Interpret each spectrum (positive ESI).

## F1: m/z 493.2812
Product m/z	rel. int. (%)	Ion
84.082	4
91.055	2	C7H7+
98.097	9	C6H12N+
100.076	7	C5H10NO+
107.050	1
107.086	1
112.112	8	C7H14N+
113.072	1
119.049	8	C8H7O+
120.057	8	C8H8O+•
129.139	5	C7H17N2+
145.029	1
155.118	20	C8H15N2O+
156.123	3
169.028	1
169.135	1
171.151	1
212.179	3
214.195	5
229.202	12	C11H25N4O+
251.070	13	C16H11O3+
252.075	2
253.089	2
265.060	1	C15H9N2O3+
265.086	36	C17H13O3+
266.094	6	C17H14O3+•
269.084	2
322.144	5	C20H20NO3+
419.206	4	C24H27N4O3+ (loss of C4H10O)
450.237	6	C26H32N3O4+ (loss of C2H5N)
451.251	1
464.254	9	C27H34N3O4+ (loss of CH3N)
465.267	3
476.266	4
477.264	2
493.280	100	C28H37N4O4+ (precursor)
Call: Tentatively O=C1C2c3cc(ccc3OC2c2ccc(O)cc2)C2CC(O)=NCCCN1CCCCNCCCN2 or a related isomer (C28H36N4O4, [M+H]+). (p = 0.51). RT = 3.5 min.
Ranked candidates for C28H36N4O4 [M+H]+: 0.35 O=C1C2c3cc(ccc3OC2c2ccc(O)cc2)C2CC(O)=NCCCN1CCCCNCCCN2; 0.12 O=C1CC2NCCCNCCCCN(CCCN1)C(=O)C=Cc1ccc(O)c(c1)Oc1ccc2cc1; 0.11 O=C1CC2NCCCNCCCCN(CCCN1)C(=O)C1c3c(cccc32)OC1c1ccc(O)cc1; 0.06 O=C1CC2NCCCCNCCCN(CCCN1)C(=O)C1c3cc2ccc3OC1c1ccc(O)cc1; 0.36 none of these

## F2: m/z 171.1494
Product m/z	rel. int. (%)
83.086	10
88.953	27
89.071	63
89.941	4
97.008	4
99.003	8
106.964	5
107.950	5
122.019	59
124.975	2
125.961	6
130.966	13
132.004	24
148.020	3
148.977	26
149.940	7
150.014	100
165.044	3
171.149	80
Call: Tentative composition C9H19N2O+. The call may need more than this one scan. Some main peaks are unassigned, so the spectrum may be mixed. RT = 3.5 min

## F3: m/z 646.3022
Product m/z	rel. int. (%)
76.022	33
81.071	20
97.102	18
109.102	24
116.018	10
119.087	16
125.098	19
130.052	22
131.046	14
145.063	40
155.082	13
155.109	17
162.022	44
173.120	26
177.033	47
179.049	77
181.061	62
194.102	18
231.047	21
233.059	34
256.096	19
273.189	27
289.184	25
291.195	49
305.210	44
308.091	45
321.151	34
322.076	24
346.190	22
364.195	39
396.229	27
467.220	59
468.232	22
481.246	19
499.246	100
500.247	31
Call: Fragments with one fitting formula: 81.071 C6H9+. RT = 3.5 min

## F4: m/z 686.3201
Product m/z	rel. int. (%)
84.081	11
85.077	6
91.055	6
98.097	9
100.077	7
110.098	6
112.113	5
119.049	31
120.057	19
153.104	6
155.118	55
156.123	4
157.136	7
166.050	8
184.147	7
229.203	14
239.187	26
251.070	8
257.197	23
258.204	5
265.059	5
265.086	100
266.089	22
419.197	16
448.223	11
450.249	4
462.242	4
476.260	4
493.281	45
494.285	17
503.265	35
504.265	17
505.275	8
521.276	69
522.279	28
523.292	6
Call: Fragments with one fitting formula: 155.118 C8H15N2O+, 98.097 C6H12N+, 91.055 C7H7+, 85.077 C4H9N2+, 84.081 C5H10N+. RT = 3.6 min

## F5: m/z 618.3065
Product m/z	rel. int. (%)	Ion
95.049	3
99.081	3
130.051	3
145.061	12	C5H9N2O3+
151.112	25	C10H15O+
152.115	3
162.022	4	C5H8NO3S+
177.127	5	C12H17O+
181.061	5	C8H9N2O3+
196.116	3
231.044	10
275.200	6	C18H27O2+
292.226	3
293.211	38	C18H29O3+
294.214	8
307.171	4
309.127	3
323.203	3
324.205	6	C20H26N3O+
332.204	5	C20H30NOS+
333.194	5
350.215	23	C20H32NO2S+
351.209	6	C19H31N2O2S+
357.155	3
368.225	9	C20H34NO3S+
369.222	3
407.235	8	C22H35N2O3S+
435.230	4
453.242	100
454.245	32
455.244	7
471.252	22	C23H39N2O6S+
472.255	9
525.261	3
543.272	4
618.305	3	C28H48N3O10S+ (precursor)
Call: Tentative composition C28H48N3O10S+. (p = 0.67). RT = 3.6 min.
Ranked candidates for C28H47N3O10S [M+H]+: 0.13 CCCCCC(O)C(C=CC(=O)CCCCCCCC(=O)O)SCC(NC(=O)CCC(N)C(=O)O)C(=O)NCC(=O)O (in silico); 0.87 none of these

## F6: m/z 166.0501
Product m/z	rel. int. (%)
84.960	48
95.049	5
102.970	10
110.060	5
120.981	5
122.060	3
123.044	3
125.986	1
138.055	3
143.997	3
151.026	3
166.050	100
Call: Likely calcium adduct ion: CaC2H12N3O3+. (p = 0.59). RT = 3.6 min

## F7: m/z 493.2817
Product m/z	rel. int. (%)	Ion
84.082	6	C5H10N+
91.055	2	C7H7+
98.097	10	C6H12N+
100.076	8	C5H10NO+
107.050	1
110.097	1	C7H12N+
112.112	8	C7H14N+
113.072	2	C5H9N2O+
119.049	12	C8H7O+
120.057	10	C8H8O+•
123.118	1
127.039	1
129.140	4
145.030	1
147.046	2
151.050	1
155.118	24	C8H15N2O+
156.123	4
169.136	1
212.179	5
214.195	7
229.203	13	C11H25N4O+
251.070	18	C16H11O3+
252.077	1	C14H10N3O2+
253.089	2
265.086	34	C17H13O3+
266.089	8
322.149	5
419.206	4	C24H27N4O3+ (loss of C4H10O)
450.247	4
451.247	1
464.255	9	C27H34N3O4+ (loss of CH3N)
465.264	2
476.262	2
477.265	2
493.281	100	C28H37N4O4+ (precursor)
Call: Tentatively O=C1C2c3cc(ccc3OC2c2ccc(O)cc2)C2CC(O)=NCCCN1CCCCNCCCN2 or a related isomer (C28H36N4O4, [M+H]+). (p = 0.51). RT = 3.6 min.
Ranked candidates for C28H36N4O4 [M+H]+: 0.35 O=C1C2c3cc(ccc3OC2c2ccc(O)cc2)C2CC(O)=NCCCN1CCCCNCCCN2; 0.12 O=C1CC2NCCCNCCCCN(CCCN1)C(=O)C=Cc1ccc(O)c(c1)Oc1ccc2cc1; 0.11 O=C1CC2NCCCNCCCCN(CCCN1)C(=O)C1c3c(cccc32)OC1c1ccc(O)cc1; 0.06 O=C1CC2NCCCCNCCCN(CCCN1)C(=O)C1c3cc2ccc3OC1c1ccc(O)cc1; 0.36 none of these

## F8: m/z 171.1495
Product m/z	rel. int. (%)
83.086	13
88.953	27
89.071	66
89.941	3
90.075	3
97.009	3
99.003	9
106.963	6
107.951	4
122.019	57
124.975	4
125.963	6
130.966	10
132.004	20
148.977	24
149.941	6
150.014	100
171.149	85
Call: Tentative composition C9H19N2O+. The call may need more than this one scan. Some main peaks are unassigned, so the spectrum may be mixed. RT = 3.6 min

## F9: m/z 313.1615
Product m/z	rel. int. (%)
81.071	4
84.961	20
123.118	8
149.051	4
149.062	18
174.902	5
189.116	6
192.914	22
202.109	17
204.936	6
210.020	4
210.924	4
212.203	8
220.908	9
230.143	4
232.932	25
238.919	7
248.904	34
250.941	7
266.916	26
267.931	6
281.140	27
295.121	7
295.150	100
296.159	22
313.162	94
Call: Tentative composition C14H26NaO6+. This scan alone may not settle the call. RT = 3.6 min

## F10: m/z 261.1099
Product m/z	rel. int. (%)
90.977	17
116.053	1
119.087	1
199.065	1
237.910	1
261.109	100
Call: Reads as inorganic or metal-containing ion. (p = 0.80). RT = 3.7 min

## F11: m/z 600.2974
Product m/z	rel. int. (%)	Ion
76.022	32	C2H6NS+
81.071	3
84.045	3
93.071	3
95.087	3
105.071	3
116.016	10	C4H6NOS+
127.041	3
130.050	4	C5H8NO3+
131.087	3
133.101	5	C10H13+
144.011	13	C5H6NO2S+
145.103	3
147.044	5	C9H7O2+
147.119	3
162.022	59	C5H8NO3S+
163.028	3
170.029	3
179.049	100
180.052	7
181.047	3
233.059	15
245.059	4
257.190	6	C18H25O+
273.186	4	C18H25O2+
275.200	37	C18H27O2+
276.204	9
291.200	3
293.211	20	C18H29O3+
294.214	4
308.091	25
309.098	4
368.227	7
447.354	3
453.242	4	C23H37N2O5S+
600.300	7	C28H46N3O9S+ (precursor)
Call: Tentative composition C28H46N3O9S+. (p = 0.64). RT = 3.7 min

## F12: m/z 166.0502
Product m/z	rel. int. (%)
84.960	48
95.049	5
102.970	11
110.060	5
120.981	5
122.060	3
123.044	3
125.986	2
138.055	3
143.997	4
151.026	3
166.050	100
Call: Likely calcium adduct ion: CaC2H12N3O3+. (p = 0.59). RT = 3.7 min

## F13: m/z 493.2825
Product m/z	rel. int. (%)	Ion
84.081	6	C5H10N+
98.098	11
100.077	6
107.050	1
109.102	1
112.113	7
113.072	2
119.051	9
120.058	6
129.140	4
140.069	2
145.030	2
147.046	2
151.050	2	C7H7N2O2+
155.120	21
156.123	2
165.094	4
169.135	1
184.170	12	C11H22NO+
212.180	5
214.195	5
229.202	12	C11H25N4O+
247.079	1
251.070	15	C16H11O3+
252.076	1
253.089	2
265.086	35	C17H13O3+
266.093	6	C15H12N3O2+
269.086	2
322.150	6
419.205	2
450.247	4
464.254	8	C27H34N3O4+ (loss of CH3N)
476.263	4
477.265	3
493.281	100	C28H37N4O4+ (precursor)
Call: Likely formula C28H36N4O4 ([M+H]+, ion C28H37N4O4+). This scan alone may not settle the call. (p = 0.77). RT = 3.7 min.
Ranked candidates for C28H36N4O4 [M+H]+: 0.27 O=C1C2c3cc(ccc3OC2c2ccc(O)cc2)C2CC(O)=NCCCN1CCCCNCCCN2; 0.06 O=C1CC2NCCCCNCCCN(CCCN1)C(=O)C1c3cc2ccc3OC1c1ccc(O)cc1; 0.06 O=C1CC2NCCCNCCCCN(CCCN1)C(=O)C=Cc1ccc(O)c(c1)Oc1ccc2cc1; 0.05 O=C1CC2NCCCNCCCCN(CCCN1)C(=O)C1c3c(cccc32)OC1c1ccc(O)cc1; 0.56 none of these

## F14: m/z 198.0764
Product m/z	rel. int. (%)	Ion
83.086	3
88.969	4
100.076	11	C5H10NO+ (loss of C4H2O3)
106.993	3
115.966	3
122.060	6	C7H8NO+ (loss of C2H4O3)
123.044	12	C7H7O2+ (loss of C2H5NO2)
125.003	7
125.049	2
125.962	2
128.951	17
135.945	7
139.064	2
140.071	100	C7H10NO2+ (loss of C2H2O2)
141.074	10
146.961	12
147.028	3
150.057	6
151.059	6
153.956	4
155.060	2
158.005	4
158.961	6
176.016	2
179.053	12
198.076	13	C9H12NO4+ (precursor)
Call: Tentative composition C9H12NO4+. The call may need more than this one scan. (p = 0.77). RT = 3.7 min.
Ranked candidates for C9H11NO4 [M+H]+: 0.12 2-hydroxy-N-(2-hydroxy-4-methoxyphenyl)acetamide, COc1ccc(NC(=O)CO)c(O)c1; 0.88 none of these

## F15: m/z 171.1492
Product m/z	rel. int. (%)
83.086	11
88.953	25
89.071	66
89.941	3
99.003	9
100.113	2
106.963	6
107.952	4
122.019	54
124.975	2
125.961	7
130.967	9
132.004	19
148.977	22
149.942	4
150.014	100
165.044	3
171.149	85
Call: Tentative composition C9H19N2O+. The call may need more than this one scan. Some main peaks are unassigned, so the spectrum may be mixed. RT = 3.7 min

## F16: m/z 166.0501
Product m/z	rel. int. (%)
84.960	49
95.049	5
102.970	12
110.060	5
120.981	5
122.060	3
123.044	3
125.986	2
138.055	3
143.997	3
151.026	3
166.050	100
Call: Likely calcium adduct ion: CaC2H12N3O3+. (p = 0.59). RT = 3.8 min

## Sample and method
Organism or sample type: Zea mays
Instrument: Q-Exactive
Preparation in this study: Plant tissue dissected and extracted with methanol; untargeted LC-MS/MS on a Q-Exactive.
Extract: methanol
Material: corn plant tissue
Treatment: untreated control
Project: Corn-Bacillus Interaction V
MassIVE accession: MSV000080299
